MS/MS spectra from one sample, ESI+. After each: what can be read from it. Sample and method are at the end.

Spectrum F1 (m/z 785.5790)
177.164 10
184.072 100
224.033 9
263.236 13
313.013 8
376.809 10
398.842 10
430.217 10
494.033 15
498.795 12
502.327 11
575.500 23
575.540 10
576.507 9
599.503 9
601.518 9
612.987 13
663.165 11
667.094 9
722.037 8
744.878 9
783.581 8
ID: Ion formula probably C43H82N2O8P+. (p = 0.81). tR 418 s.
Peak formulas, by exact mass: 601.518 C39H69O4+; 599.503 C39H67O4+; 502.327 C26H49NO6P+; 263.236 C18H31O+; 184.072 C9H12O4+•; 177.164 C13H21+

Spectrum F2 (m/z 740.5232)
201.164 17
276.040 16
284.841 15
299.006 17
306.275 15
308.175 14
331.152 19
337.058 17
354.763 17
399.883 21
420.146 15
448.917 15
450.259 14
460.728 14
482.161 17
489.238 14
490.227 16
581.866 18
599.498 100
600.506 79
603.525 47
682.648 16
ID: Ion formula probably C41H75NO8P+. tR 440 s.

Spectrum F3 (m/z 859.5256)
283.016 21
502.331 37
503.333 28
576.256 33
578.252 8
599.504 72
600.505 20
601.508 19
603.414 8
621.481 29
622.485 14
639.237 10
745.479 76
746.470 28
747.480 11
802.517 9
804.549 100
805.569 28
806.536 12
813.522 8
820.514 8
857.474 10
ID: A weak lead: PI 34:1, C43H81O13P, [M+Na]+. A better scan would help confirm this. (p = 0.62). tR 492 s.
Peak formulas, by exact mass: 813.522 C42H79NaO11P+ (CH2O2 lost); 603.414 C34H61NaO5P+; 599.504 C39H67O4+

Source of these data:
Mass spectrometer: maXis
Method: C18 reversed phase, ESI, maXis Q-TOF
Run type: blank
Project: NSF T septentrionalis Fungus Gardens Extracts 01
